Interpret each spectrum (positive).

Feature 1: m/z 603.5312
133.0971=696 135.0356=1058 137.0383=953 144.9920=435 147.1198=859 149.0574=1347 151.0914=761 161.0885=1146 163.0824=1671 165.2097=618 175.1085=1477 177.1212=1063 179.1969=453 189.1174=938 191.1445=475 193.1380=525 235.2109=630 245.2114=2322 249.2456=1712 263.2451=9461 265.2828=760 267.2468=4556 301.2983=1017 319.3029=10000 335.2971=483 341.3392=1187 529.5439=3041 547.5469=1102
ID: Tentative composition C39H71O4+. Elutes at 16.8 min.

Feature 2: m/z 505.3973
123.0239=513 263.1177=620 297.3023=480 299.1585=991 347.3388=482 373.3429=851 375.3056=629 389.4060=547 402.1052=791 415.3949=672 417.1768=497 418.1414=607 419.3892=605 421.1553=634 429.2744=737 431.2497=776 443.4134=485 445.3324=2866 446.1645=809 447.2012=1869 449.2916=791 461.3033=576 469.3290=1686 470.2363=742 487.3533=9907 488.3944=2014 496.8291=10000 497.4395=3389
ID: Tentative composition C30H53N2O4+. A better scan would help confirm this. Some main peaks are unassigned, so the spectrum may be mixed. Elutes at 16.3 min.

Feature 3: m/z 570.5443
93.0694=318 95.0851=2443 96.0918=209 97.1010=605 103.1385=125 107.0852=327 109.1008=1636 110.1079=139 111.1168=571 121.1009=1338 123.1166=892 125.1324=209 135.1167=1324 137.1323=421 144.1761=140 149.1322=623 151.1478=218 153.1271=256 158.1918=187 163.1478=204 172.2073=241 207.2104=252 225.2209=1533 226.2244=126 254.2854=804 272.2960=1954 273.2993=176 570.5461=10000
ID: Fragments with one fitting formula: 163.1478 C12H19+, 153.1271 C10H17O+, 151.1478 C11H19+, 149.1322 C11H17+, 137.1323 C10H17+, 135.1167 C10H15+, 125.1324 C9H17+, 123.1166 C9H15+, 121.1009 C9H13+, 111.1168 C8H15+, 109.1008 C8H13+, 107.0852 C8H11+, 97.1010 C7H13+, 95.0851 C7H11+, 93.0694 C7H9+. Formula: undetermined. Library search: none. Elutes at 15.6 min.

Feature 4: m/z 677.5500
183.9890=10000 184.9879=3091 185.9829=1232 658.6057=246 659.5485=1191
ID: Likely inorganic or metal-containing ion. Elutes at 15.7 min.

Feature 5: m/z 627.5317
91.0536=1772[C7H7+] 93.0693=1096[C7H9+] 95.0850=2847[C7H11+] 97.1007=905[C7H13+] 105.0694=1450[C8H9+] 107.0851=811[C8H11+] 109.1007=1652[C8H13+] 111.1163=456[C8H15+] 117.0694=726[C9H9+] 119.0851=2191[C9H11+] 121.1007=861[C9H13+] 123.1164=880[C9H15+] 131.0851=849[C10H11+] 133.1008=1763[C10H13+] 135.1164=455[C10H15+] 137.1320=424[C10H17+] 145.1008=518[C11H13+] 147.1164=734[C11H15+] 157.1006=537[C12H13+] 161.1321=560[C12H17+] 171.1163=535[C13H15+] 175.1476=509[C13H19+] 203.1788=2125[C15H23+] 267.2674=730[C18H35O+] 269.2253=663[C20H29+] 341.3037=10000[C21H41O3+] 395.3141=1036[C24H43O4+] 627.5320=4409[C41H71O4+ (precursor)]
ID: Tentative composition C41H71O4+. Elutes at 16.8 min.

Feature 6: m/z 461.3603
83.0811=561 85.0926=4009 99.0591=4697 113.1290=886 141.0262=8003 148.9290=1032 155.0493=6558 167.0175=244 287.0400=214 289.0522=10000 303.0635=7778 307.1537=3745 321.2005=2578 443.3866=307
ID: Tentative composition C29H49O4+. A better scan would help confirm this. Some main peaks are unassigned, so the spectrum may be mixed. Elutes at 16.3 min.

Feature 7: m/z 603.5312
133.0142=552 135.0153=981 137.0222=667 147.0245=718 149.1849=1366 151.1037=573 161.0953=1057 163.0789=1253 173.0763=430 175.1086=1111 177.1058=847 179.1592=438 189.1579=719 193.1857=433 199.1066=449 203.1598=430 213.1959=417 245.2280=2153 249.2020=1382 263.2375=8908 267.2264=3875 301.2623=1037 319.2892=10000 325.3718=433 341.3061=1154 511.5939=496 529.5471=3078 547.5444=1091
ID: Tentative composition C39H71O4+. Elutes at 17.0 min.

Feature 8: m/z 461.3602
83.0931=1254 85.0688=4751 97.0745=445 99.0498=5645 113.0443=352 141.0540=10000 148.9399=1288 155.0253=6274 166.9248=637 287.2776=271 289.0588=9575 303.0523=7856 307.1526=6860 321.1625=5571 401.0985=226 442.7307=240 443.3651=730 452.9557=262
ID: Tentative composition C29H49O4+. Some main peaks are unassigned, so the spectrum may be mixed. Elutes at 15.8 min.

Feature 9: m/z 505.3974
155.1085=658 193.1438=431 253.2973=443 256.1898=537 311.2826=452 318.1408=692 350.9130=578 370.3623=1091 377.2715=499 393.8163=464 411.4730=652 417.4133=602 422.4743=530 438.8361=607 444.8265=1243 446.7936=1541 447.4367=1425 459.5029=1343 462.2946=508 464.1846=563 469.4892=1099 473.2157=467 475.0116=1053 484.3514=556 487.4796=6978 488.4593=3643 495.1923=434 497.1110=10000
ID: Tentative composition C30H53N2O4+. A better scan would help confirm this. Some main peaks are unassigned, so the spectrum may be mixed. Elutes at 16.1 min.

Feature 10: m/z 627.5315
91.0537=1823[C7H7+] 93.0694=1042[C7H9+] 95.0850=2686[C7H11+] 97.1007=1030[C7H13+] 105.0695=1530[C8H9+] 107.0851=717[C8H11+] 109.1008=1681[C8H13+] 111.1164=469[C8H15+] 117.0695=697[C9H9+] 119.0852=2301[C9H11+] 121.1008=820[C9H13+] 123.1165=954[C9H15+] 131.0852=790[C10H11+] 133.1009=1830[C10H13+] 135.1165=458[C10H15+] 137.1321=484[C10H17+] 145.1008=598[C11H13+] 147.1165=865[C11H15+] 157.1008=485[C12H13+] 161.1321=522[C12H17+] 171.1163=528[C13H15+] 175.1476=433[C13H19+] 203.1790=2057[C15H23+] 267.2675=612[C18H35O+] 269.2255=567[C20H29+] 341.3039=10000[C21H41O3+] 395.3141=1140[C24H43O4+] 627.5325=4045[C41H71O4+ (precursor)]
ID: Tentative composition C41H71O4+. Elutes at 16.4 min.

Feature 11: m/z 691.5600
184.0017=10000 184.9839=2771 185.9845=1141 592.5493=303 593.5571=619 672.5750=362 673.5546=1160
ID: Likely inorganic or metal-containing ion. A better scan would help confirm this. Elutes at 16.9 min.

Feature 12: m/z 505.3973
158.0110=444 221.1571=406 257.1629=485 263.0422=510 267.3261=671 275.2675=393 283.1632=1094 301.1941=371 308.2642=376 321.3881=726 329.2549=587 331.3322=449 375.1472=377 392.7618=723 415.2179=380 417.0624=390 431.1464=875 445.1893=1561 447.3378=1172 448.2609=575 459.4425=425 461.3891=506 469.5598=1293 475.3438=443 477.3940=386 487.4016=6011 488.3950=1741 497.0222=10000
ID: Tentative composition C30H53N2O4+. A better scan would help confirm this. Some main peaks are unassigned, so the spectrum may be mixed. Elutes at 15.4 min.

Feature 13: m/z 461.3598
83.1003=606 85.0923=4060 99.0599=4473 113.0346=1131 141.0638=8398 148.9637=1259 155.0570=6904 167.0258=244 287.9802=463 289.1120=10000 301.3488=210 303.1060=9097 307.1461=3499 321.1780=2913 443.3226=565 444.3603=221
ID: Tentative composition C29H49O4+. A better scan would help confirm this. Some main peaks are unassigned, so the spectrum may be mixed. Elutes at 16.4 min.

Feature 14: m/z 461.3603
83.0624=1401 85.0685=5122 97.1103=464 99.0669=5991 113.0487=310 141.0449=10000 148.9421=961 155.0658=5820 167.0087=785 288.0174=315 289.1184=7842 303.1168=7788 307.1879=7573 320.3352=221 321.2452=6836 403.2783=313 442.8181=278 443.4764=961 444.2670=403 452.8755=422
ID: Ion formula C29H49O4+; adduct and structure open. A better scan would help confirm this. Some main peaks are unassigned, so the spectrum may be mixed. Elutes at 15.7 min.

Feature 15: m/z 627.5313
91.0537=1785[C7H7+] 93.0694=1085[C7H9+] 95.0850=2793[C7H11+] 97.1007=909[C7H13+] 105.0695=1548[C8H9+] 107.0852=768[C8H11+] 109.1008=1722[C8H13+] 111.1165=531[C8H15+] 117.0695=694[C9H9+] 119.0852=2170[C9H11+] 121.1008=906[C9H13+] 123.1165=1018[C9H15+] 131.0852=807[C10H11+] 133.1009=1667[C10H13+] 135.1166=476[C10H15+] 137.1322=509[C10H17+] 145.1009=537[C11H13+] 147.1165=866[C11H15+] 157.1009=483[C12H13+] 161.1321=497[C12H17+] 171.1165=511[C13H15+] 203.1791=2079[C15H23+] 267.2675=587[C18H35O+] 269.2259=728[C20H29+] 341.3040=10000[C21H41O3+] 342.3074=1417 395.3142=1115[C24H43O4+] 627.5326=3979[C41H71O4+ (precursor)]
ID: Tentative composition C41H71O4+. Elutes at 16.3 min.

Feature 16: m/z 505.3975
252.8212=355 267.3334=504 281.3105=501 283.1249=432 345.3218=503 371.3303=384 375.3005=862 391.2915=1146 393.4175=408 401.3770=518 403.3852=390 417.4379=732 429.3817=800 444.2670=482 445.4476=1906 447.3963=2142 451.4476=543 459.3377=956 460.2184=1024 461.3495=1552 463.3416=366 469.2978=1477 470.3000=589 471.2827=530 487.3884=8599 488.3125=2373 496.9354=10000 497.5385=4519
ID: Tentative composition C30H53N2O4+. A better scan would help confirm this. Some main peaks are unassigned, so the spectrum may be mixed. Elutes at 15.8 min.

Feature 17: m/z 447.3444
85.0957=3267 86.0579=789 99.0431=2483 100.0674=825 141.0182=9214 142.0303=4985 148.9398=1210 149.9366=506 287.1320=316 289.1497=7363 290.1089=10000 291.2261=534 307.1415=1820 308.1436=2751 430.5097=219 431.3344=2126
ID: Tentative composition C28H47O4+. Some main peaks are unassigned, so the spectrum may be mixed. Elutes at 16.0 min.

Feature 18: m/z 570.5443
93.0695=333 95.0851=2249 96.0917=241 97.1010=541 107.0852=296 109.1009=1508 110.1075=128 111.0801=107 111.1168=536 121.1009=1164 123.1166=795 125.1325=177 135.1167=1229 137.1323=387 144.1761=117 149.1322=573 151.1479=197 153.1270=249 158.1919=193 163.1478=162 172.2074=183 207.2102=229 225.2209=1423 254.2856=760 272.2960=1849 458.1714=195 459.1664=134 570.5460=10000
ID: Fragments with one fitting formula: 163.1478 C12H19+, 153.1270 C10H17O+, 151.1479 C11H19+, 149.1322 C11H17+, 137.1323 C10H17+, 135.1167 C10H15+, 125.1325 C9H17+, 123.1166 C9H15+, 121.1009 C9H13+, 111.1168 C8H15+, 109.1009 C8H13+, 107.0852 C8H11+, 97.1010 C7H13+, 95.0851 C7H11+, 93.0695 C7H9+. Formula: undetermined. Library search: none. Elutes at 15.4 min.

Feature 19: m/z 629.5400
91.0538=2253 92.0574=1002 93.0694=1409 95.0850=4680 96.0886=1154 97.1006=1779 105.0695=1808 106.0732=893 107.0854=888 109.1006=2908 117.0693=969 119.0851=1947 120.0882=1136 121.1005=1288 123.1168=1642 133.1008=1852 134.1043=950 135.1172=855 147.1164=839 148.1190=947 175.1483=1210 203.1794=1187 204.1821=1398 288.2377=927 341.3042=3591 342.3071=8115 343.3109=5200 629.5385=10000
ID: Fragments with one fitting formula: 147.1164 C11H15+, 133.1008 C10H13+, 123.1168 C9H15+, 121.1005 C9H13+, 119.0851 C9H11+, 117.0693 C9H9+, 109.1006 C8H13+, 107.0854 C8H11+, 105.0695 C8H9+, 97.1006 C7H13+, 95.0850 C7H11+, 93.0694 C7H9+, 91.0538 C7H7+. Possible markers: 91.0538 (benzyl or tropylium). Formula: undetermined. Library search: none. Elutes at 16.7 min.

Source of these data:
Organism: Homo sapiens
Acquired on: LTQ Velos ETD
Method: LC-MS/MS lipidomics positive mode
Clinical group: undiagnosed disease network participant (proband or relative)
Material: blood plasma
Study: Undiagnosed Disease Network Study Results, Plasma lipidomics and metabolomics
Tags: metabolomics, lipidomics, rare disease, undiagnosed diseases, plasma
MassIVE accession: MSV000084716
